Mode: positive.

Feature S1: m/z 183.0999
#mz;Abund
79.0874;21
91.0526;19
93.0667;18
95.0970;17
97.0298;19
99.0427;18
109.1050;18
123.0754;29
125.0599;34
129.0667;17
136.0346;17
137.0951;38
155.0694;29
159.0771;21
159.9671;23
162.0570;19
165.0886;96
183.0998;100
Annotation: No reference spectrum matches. Formula: undetermined. Neutral losses: H2O to 165.0886, 3 H2O to 129.0667. By mass alone: 125.0599 C7H9O2+. Eluted at 171 s.

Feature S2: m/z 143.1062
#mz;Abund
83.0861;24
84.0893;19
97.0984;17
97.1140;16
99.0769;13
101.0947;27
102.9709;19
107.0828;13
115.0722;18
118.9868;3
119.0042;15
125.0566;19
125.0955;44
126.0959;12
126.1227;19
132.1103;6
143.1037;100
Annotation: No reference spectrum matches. Formula: undetermined. Neutral losses: H2O to 125.0955, C2H2O to 101.0947. By mass alone: 83.0861 C6H11+. Eluted at 180 s.

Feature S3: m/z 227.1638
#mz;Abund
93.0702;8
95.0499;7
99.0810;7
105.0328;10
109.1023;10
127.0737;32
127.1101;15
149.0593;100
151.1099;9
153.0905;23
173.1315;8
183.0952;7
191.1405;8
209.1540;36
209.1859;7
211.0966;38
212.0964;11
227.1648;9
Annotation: Composition C13H23O3+; not identified further. This ion alone may not settle the call. Some main peaks are unassigned, so the spectrum may be mixed. Eluted at 212 s.

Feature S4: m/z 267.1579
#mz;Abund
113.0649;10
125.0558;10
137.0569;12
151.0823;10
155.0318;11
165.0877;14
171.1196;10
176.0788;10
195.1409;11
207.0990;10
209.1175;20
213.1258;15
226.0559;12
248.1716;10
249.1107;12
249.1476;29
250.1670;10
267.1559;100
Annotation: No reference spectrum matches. Candidate ion formulas, none certain: C15H23O4+ (20% of fragment height). Neutral losses: 3 H2O to 213.1258. Eluted at 213 s.

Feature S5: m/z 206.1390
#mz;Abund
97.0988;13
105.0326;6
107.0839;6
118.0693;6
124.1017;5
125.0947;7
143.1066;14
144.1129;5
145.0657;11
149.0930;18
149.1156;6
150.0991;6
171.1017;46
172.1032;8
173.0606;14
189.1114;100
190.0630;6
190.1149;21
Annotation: Composition C9H20NO4+; not identified further. A better scan would help confirm this. Estimated probability 0.98. Eluted at 190 s.
Peak assignments: 189.1114 = C9H17O4+ (NH3 lost) | 171.1017 = C9H15O3+ (H2O + NH3 lost) | 149.1156 = C7H17O3+ (C2H3NO lost) | 143.1066 = C8H15O2+ (CH5NO2 lost) | 125.0947 = C8H13O+ (CH7NO3 lost) | 105.0326 = C7H5O+ (C2H15NO3 lost)

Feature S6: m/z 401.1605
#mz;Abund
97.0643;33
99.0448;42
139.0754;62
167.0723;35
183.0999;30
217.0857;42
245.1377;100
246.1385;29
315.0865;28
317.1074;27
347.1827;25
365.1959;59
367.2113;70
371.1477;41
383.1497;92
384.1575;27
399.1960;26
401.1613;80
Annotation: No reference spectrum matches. Formula: undetermined. Neutral losses: H2O to 383.1497, CH2O to 371.1477. Eluted at 221 s.

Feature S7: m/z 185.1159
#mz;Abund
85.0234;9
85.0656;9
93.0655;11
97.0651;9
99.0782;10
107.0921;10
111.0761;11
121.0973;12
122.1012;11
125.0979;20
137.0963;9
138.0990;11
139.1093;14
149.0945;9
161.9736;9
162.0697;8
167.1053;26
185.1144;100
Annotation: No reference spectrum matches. Formula: undetermined. Neutral losses: H2O to 167.1053, 2 H2O to 149.0945, CH2O2 to 139.1093. By mass alone: 137.0963 C9H13O+, 97.0651 C6H9O+. Eluted at 178 s.

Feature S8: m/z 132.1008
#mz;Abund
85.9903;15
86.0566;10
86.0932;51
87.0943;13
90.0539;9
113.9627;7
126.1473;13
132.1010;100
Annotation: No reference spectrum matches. Formula: undetermined. Neutral losses: C3H6 to 90.0539. By mass alone: 90.0539 C3H8NO2+. Eluted at 226 s.

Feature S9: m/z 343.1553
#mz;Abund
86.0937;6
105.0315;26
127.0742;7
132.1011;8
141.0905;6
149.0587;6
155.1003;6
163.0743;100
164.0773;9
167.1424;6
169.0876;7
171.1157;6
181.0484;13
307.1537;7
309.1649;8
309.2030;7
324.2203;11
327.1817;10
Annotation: Likely Di(propylene glycol) dibenzoate, CC(COCC(C)OC(=O)c1ccccc1)OC(=O)c1ccccc1 or a close isomer (C20H22O5, [M+H]+). Estimated probability 0.74. Eluted at 211 s.
Possible structures for C20H22O5 [M+H]+ (probability): Di(propylene glycol) dibenzoate, CC(COCC(C)OC(=O)c1ccccc1)OC(=O)c1ccccc1 (0.43) | 3-(3-benzoyloxypropoxy)propyl benzoate, O=C(OCCCOCCCOC(=O)c1ccccc1)c1ccccc1 (0.06) | 2-(2-benzoyloxypropoxy)propyl benzoate, CC(COC(=O)c1ccccc1)OCC(C)OC(=O)c1ccccc1 (0.06) | other (0.45)
Peak assignments: 181.0484 = C9H9O4+ (C11H14O lost) | 171.1157 = C13H15+ (C7H8O5 lost) | 163.0743 = C10H11O2+ (C10H12O3 lost) | 149.0587 = C9H9O2+ (C11H14O3 lost) | 141.0905 = C8H13O2+ | 127.0742 = C7H11O2+

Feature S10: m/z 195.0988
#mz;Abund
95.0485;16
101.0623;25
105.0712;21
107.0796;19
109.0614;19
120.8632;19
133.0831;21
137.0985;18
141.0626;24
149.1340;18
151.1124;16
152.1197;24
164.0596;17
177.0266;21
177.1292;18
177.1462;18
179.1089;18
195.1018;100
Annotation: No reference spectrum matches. Formula: undetermined. Eluted at 228 s.

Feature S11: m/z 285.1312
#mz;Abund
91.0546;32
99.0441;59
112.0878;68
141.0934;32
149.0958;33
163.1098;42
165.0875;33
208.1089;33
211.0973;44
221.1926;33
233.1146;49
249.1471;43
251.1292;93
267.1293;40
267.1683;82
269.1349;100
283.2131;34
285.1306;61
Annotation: Composition C12H22NaO6+; not identified further. This ion alone may not settle the call. Eluted at 178 s.

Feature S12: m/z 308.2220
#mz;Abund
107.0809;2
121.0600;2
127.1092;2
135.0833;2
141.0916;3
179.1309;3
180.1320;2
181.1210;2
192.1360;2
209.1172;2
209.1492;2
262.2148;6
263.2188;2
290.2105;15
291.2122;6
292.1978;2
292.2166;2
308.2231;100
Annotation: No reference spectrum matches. Formula: undetermined. Neutral losses: H2O to 290.2105, CH2O2 to 262.2148. By mass alone: 107.0809 C3H11N2O2+. Eluted at 228 s.

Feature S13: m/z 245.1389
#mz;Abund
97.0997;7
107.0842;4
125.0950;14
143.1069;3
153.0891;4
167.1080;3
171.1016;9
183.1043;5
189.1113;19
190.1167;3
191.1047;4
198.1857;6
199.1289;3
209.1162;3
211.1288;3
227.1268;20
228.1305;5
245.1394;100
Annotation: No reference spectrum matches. Candidate ion formulas, none certain: C12H21O5+ (50% of fragment height). Top candidate: [M+H]+ of C12H20O5. If C12H21O5+: peaks explained: 227.1268 C12H19O4+, 209.1162 C12H17O3+, 191.1047 C12H15O2+, 189.1113 C9H17O4+, 171.1016 C9H15O3+, 143.1069 C8H15O2+, 125.0950 C8H13O+, 107.0842 C8H11+. Neutral losses: H2O to 227.1268, 2 H2O to 209.1162. Eluted at 184 s.

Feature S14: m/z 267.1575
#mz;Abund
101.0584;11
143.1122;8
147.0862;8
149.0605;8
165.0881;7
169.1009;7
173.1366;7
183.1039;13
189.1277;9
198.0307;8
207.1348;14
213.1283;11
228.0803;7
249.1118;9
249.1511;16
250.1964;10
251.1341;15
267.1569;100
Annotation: Best ion formula, uncertain: C15H23O4+. A better scan would help confirm this. Eluted at 217 s.

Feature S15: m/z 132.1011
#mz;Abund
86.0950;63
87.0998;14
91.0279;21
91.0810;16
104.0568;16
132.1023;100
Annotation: Best ion formula, uncertain: C6H14NO2+. A better scan would help confirm this. Eluted at 224 s.

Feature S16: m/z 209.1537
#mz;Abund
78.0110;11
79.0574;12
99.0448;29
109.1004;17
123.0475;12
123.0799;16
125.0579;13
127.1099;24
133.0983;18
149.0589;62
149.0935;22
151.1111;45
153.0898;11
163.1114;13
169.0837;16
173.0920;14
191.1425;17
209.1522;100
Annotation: Composition C13H21O2+; not identified further. Eluted at 182 s.

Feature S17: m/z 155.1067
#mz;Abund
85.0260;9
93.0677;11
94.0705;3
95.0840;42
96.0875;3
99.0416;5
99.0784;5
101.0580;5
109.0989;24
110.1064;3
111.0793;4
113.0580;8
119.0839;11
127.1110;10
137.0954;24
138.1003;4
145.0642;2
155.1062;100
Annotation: Composition C9H15O2+; not identified further. A better scan would help confirm this. Eluted at 226 s.

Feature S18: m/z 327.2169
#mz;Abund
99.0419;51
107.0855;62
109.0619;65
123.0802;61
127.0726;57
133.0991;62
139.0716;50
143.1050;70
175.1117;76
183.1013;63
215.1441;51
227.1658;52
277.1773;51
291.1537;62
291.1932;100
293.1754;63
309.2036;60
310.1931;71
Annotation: Best ion formula, uncertain: C18H31O5+. Eluted at 207 s.

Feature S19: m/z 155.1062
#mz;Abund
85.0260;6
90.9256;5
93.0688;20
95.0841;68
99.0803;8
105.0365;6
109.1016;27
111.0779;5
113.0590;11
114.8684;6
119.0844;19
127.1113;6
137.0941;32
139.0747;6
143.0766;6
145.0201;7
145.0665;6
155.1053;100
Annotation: Ion C9H15O2+, likely [M+H]+ of C9H14O2; structure open. Eluted at 218 s.

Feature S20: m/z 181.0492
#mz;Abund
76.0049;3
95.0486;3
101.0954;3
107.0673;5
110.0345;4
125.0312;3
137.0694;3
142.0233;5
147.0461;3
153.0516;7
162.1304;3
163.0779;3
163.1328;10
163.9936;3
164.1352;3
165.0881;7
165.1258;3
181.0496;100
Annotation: Best ion formula, uncertain: C9H9O4+. A better scan would help confirm this. Eluted at 176 s.

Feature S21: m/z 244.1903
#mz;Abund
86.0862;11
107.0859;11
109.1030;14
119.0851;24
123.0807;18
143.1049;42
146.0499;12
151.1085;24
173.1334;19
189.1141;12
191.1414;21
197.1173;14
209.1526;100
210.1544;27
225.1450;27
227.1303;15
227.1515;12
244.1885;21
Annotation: Best ion formula, uncertain: C13H26NO3+. Some main peaks are unassigned, so the spectrum may be mixed. Eluted at 210 s.

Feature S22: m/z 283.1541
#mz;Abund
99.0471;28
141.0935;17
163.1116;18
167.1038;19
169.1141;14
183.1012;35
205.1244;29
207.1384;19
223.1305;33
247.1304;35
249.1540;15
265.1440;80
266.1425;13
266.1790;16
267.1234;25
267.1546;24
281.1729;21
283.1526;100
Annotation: Composition C15H23O5+; not identified further. Some main peaks are unassigned, so the spectrum may be mixed. Eluted at 205 s.

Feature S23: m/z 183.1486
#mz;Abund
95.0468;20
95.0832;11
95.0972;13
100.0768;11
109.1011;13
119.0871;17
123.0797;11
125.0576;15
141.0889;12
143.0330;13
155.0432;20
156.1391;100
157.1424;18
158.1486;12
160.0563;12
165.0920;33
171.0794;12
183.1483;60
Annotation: Composition C10H19N2O+; not identified further. A better scan would help confirm this. Eluted at 195 s.

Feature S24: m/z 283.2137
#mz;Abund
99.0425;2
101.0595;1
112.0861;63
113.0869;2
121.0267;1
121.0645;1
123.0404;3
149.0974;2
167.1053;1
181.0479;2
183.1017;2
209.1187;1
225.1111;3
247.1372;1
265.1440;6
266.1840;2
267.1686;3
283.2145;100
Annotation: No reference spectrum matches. Candidate ion formulas, none certain: C14H27N4O2+ (45% of fragment height). Top candidate: [M+H]+ of C14H26N4O2. By mass alone: 112.0861 C5H10N3+. Eluted at 173 s.

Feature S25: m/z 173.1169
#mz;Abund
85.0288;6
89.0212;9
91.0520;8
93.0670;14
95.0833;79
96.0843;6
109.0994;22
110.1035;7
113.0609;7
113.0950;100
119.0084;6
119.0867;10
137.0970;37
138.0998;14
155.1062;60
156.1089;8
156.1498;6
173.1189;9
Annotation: Best ion formula, uncertain: C9H17O3+. A better scan would help confirm this. Eluted at 217 s.

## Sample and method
Sample origin: Homo sapiens
MS platform: maXis
Study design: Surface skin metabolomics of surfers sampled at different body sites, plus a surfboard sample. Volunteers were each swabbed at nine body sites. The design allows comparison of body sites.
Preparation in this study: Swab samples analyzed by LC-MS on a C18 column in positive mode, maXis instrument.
Method: C18 column, positive mode, maXis
Material: skin swab, eye
Data set: Surferbiome London
Keywords: surferbiome, american gut
Accession: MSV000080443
